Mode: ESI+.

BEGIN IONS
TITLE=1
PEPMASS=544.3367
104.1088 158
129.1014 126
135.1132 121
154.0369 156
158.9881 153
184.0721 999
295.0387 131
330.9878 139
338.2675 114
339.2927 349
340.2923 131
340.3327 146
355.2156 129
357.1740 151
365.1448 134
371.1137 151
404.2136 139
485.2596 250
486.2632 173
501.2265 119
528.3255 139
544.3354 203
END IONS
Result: Best ion formula, uncertain: C26H52NNaO7P+. A better scan would help confirm this. Elutes at 6.9 min.

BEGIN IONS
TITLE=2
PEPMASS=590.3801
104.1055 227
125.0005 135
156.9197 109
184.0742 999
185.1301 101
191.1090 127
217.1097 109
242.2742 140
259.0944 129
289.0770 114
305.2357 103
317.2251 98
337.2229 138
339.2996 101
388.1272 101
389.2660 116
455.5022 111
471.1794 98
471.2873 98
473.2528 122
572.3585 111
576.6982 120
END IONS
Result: Probably PC 22:2, C30H56NO8P, as [M+H]+. Elutes at 7.2 min.

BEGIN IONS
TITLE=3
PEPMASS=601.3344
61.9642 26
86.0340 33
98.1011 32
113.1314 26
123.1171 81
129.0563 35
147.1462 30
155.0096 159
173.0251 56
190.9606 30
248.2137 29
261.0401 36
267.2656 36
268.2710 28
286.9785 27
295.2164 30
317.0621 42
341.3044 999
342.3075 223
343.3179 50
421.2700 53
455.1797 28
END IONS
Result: Probably LPI 18:0, C27H53O12P, as [M+H]+. Elutes at 7.3 min.
Annotated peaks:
123.1171: C9H15+
155.0096: C3H8O5P+
317.0621: C9H18O10P+
341.3044: C21H41O3+
421.2700: C21H42O6P+

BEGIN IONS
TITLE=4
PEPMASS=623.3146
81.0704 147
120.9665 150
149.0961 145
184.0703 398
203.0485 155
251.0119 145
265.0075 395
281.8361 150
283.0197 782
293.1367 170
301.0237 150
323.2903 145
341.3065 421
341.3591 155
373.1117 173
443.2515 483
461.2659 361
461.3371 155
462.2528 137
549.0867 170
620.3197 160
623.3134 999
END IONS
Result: Losses from the precursor: C6H12O6 to 443.2515. By mass alone: 81.0704 C6H9+. No formula scored well. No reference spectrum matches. Elutes at 7.3 min.

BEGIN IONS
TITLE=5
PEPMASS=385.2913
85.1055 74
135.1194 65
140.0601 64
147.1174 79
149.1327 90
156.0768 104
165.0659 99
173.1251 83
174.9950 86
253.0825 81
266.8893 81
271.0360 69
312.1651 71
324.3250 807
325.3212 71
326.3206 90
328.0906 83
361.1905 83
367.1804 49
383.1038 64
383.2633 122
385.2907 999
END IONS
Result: By mass alone: 149.1327 C11H17+, 147.1174 C11H15+. No formula scored well. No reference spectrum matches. Elutes at 7.8 min.

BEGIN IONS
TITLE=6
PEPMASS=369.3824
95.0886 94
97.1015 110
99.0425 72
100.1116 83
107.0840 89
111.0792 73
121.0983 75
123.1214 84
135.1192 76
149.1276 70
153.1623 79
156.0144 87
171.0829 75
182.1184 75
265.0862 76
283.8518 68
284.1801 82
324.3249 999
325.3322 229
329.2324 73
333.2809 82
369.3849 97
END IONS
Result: Best ion formula, uncertain: C23H49N2O+. Elutes at 7.9 min.
Possible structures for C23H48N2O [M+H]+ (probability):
Stearamidopropyl dimethylamine, CCCCCCCCCCCCCCCCCC(=O)NCCCN(C)C: 46%
N-[3-(dimethylamino)propyl]-16-methylheptadecanamide, CC(C)CCCCCCCCCCCCCCC(=O)NCCCN(C)C: 7%
something else: 47%
Annotated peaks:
97.1015: C7H13+
100.1116: C6H14N+
324.3249: C21H42NO+ (loss of C2H7N)
369.3849: C23H49N2O+ precursor

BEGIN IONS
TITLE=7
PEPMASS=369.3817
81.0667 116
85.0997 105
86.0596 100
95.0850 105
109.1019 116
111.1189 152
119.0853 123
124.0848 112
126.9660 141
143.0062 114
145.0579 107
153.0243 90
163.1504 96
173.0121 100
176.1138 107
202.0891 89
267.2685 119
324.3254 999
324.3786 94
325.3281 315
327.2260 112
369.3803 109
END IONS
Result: Best ion formula, uncertain: C23H49N2O+. A better scan would help confirm this. Elutes at 8.3 min.
Possible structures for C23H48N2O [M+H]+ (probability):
Stearamidopropyl dimethylamine, CCCCCCCCCCCCCCCCCC(=O)NCCCN(C)C: 33%
N-[3-(dimethylamino)propyl]-16-methylheptadecanamide, CC(C)CCCCCCCCCCCCCCC(=O)NCCCN(C)C: 9%
N-[1-(dimethylamino)propan-2-yl]octadecanamide, CCCCCCCCCCCCCCCCCC(=O)NC(C)CN(C)C: 4%
something else: 54%
Annotated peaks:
86.0596: C4H8NO+
95.0850: C7H11+
109.1019: C8H13+
119.0853: C9H11+
267.2685: C18H35O+
324.3254: C21H42NO+ (loss of C2H7N)
369.3803: C23H49N2O+ precursor

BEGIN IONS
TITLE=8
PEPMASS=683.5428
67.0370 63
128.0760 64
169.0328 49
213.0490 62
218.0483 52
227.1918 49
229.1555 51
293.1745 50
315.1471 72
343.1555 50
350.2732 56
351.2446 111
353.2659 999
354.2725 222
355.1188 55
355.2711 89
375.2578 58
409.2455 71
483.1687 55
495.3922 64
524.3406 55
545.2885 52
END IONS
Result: Composition C38H76NaO8+; not identified further. A better scan would help confirm this. Elutes at 8.5 min.
Annotated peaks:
293.1745: C17H25O4+
353.2659: C19H38NaO4+
495.3922: C26H55O8+

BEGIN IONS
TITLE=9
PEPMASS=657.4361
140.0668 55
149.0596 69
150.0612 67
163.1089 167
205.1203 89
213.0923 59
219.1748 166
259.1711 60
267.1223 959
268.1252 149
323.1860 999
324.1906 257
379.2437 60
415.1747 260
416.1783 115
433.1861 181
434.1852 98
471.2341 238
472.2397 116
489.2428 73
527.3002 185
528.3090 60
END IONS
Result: Tentatively CC(C)(C)c1cc(CCC(=O)OCC(CO)(CO)COC(=O)CCc2cc(C(C)(C)C)c(O)c(C(C)(C)C)c2)cc(C(C)(C)C)c1O (C39H60O8, [M+H]+). Class: Benzene and substituted derivatives. Elutes at 8.6 min.
Possible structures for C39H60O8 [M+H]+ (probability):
CC(C)(C)c1cc(CCC(=O)OCC(CO)(CO)COC(=O)CCc2cc(C(C)(C)C)c(O)c(C(C)(C)C)c2)cc(C(C)(C)C)c1O: 63%
CC(C)(C)c1cc(CCC(=O)OCC(C)(COC(=O)CCc2cc(C(C)(C)C)c(O)c(C(C)(C)C)c2)C(O)O)cc(C(C)(C)C)c1O: 7%
something else: 30%
Annotated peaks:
149.0596: C9H9O2+
213.0923: C14H13O2+
219.1748: C15H23O+
267.1223: C14H19O5+
323.1860: C18H27O5+
415.1747: C23H27O7+
433.1861: C23H29O8+
527.3002: C31H43O7+

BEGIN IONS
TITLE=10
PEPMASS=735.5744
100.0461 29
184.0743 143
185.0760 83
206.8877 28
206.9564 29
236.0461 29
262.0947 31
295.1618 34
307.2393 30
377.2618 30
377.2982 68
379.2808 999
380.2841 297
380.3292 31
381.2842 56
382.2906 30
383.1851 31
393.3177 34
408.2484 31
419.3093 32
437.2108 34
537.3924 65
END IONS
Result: Best ion formula, uncertain: C42H80NaO8+. Elutes at 8.7 min.
Annotated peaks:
379.2808: C21H40NaO4+
381.2842: C19H41O7+

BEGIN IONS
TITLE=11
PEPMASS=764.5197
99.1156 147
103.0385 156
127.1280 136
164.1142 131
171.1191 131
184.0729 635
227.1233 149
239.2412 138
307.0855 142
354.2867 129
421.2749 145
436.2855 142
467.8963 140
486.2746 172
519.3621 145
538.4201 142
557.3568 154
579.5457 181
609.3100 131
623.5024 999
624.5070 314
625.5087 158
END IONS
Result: Best ion formula, uncertain: C43H75NO8P+. Class: Glycerophospholipids. Elutes at 9.1 min.
Annotated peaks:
103.0385: C4H7O3+
184.0729: C5H15NO4P+
307.0855: C18H13NO4+•
421.2749: C24H40NO3P+•
486.2746: C25H43O7P+•
519.3621: C31H52O4P+
557.3568: C30H54O7P+
623.5024: C41H67O4+

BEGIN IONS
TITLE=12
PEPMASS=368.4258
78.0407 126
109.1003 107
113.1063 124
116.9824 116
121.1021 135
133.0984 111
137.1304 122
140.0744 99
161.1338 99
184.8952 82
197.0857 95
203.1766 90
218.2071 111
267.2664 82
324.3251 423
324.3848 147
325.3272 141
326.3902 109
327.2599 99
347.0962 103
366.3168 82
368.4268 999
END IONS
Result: Best ion formula, uncertain: C25H54N+. A better scan would help confirm this. Elutes at 9.2 min.

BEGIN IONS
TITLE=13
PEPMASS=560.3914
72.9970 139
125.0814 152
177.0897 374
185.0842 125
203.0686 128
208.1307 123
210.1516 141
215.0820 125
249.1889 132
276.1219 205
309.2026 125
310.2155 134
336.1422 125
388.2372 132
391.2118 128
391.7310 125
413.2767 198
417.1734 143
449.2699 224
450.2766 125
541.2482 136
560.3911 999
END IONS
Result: Best ion formula, uncertain: C31H55NNaO6+. A better scan would help confirm this. Elutes at 9.7 min.

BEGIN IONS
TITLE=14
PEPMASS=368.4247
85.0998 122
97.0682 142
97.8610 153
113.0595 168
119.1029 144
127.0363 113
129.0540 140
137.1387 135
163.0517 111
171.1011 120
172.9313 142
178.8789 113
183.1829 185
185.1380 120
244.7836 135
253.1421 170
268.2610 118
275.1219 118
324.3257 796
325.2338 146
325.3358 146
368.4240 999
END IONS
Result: Best ion formula, uncertain: C25H54N+. Much of the strong signal is not assigned to this ion. Elutes at 9.8 min.

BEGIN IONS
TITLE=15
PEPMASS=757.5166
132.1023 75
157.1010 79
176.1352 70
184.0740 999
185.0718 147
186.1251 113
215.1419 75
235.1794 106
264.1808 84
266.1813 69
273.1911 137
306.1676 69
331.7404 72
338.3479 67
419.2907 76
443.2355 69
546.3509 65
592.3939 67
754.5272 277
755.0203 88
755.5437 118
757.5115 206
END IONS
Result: By mass alone: 157.1010 C12H13+, 132.1023 C6H14NO2+. No formula scored well. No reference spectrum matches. Elutes at 9.8 min.

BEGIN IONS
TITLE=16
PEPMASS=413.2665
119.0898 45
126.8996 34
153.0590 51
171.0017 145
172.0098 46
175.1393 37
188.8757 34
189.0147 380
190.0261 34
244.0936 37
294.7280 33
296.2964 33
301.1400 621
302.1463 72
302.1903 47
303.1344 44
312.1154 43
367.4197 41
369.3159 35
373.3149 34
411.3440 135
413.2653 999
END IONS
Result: [M+Na]+ of C24H38O4; a weak lead is Diisooctyl phthalate, CC(C)CCCCCOC(=O)c1ccccc1C(=O)OCCCCCC(C)C or something close to it. Class: Benzene and substituted derivatives. Elutes at 9.9 min.
Possible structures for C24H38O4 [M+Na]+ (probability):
Dioctyl Phthalate, CCCCCCCCOC(=O)c1ccccc1C(=O)OCCCCCCCC: 30%
Diisooctyl phthalate, CC(C)CCCCCOC(=O)c1ccccc1C(=O)OCCCCCC(C)C: 25%
something else: 45%
Annotated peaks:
189.0147: C8H6NaO4+
301.1400: C16H22NaO4+
413.2653: C24H38NaO4+ precursor

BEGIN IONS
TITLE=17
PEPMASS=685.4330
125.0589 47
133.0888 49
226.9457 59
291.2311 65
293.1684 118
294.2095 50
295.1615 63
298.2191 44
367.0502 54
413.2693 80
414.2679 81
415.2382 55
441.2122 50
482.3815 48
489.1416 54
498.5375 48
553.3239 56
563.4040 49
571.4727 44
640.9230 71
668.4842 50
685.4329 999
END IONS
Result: Best ion formula, uncertain: C42H63NaO4P+. This ion alone may not settle the call. Elutes at 9.9 min.

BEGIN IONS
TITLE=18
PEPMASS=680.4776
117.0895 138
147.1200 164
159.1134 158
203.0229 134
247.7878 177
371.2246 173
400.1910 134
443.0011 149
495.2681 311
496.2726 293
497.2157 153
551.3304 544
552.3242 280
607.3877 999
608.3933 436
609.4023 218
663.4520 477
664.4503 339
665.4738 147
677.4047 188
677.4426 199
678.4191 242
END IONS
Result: Best ion formula, uncertain: C42H67NO4P+. Elutes at 10.0 min.

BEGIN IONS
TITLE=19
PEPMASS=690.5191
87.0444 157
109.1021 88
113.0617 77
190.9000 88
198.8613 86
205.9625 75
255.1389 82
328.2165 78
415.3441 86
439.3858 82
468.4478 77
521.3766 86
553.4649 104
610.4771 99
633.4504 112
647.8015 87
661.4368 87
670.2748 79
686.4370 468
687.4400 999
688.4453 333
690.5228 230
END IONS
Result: By mass alone: 109.1021 C8H13+, 87.0444 C4H7O2+. No formula scored well. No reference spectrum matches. Elutes at 10.1 min.

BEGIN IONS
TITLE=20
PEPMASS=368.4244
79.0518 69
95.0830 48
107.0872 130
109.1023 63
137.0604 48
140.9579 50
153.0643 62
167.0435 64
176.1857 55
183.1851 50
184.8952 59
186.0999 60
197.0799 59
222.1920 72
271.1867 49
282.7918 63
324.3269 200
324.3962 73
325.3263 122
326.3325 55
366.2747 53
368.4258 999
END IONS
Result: Best ion formula, uncertain: C25H54N+. Elutes at 10.3 min.

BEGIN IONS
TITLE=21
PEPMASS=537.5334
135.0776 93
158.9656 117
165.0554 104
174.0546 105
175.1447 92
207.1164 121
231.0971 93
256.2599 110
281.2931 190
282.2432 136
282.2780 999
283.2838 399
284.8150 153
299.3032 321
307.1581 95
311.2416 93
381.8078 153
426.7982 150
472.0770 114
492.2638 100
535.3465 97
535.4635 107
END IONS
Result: Best ion formula, uncertain: C34H69N2O2+. Elutes at 10.7 min.

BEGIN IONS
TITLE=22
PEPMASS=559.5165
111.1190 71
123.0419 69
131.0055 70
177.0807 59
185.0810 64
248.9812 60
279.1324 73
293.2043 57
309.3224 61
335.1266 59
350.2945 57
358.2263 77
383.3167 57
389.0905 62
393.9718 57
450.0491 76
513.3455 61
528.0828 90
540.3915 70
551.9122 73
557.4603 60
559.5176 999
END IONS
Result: Best ion formula, uncertain: C34H68N2NaO2+. This ion alone may not settle the call. Elutes at 10.8 min.

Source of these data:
Species: Mus musculus
Mass spectrometer: maXis
Preparation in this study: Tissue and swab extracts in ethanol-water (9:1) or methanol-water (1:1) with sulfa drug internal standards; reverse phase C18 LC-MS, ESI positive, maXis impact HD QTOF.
Sample metadata: method: extraction ethanol-water (9:1); C18 positive ESI; sex: female; health: healthy; extract: ethanol-water (9:1); genotype: specific pathogen free
Data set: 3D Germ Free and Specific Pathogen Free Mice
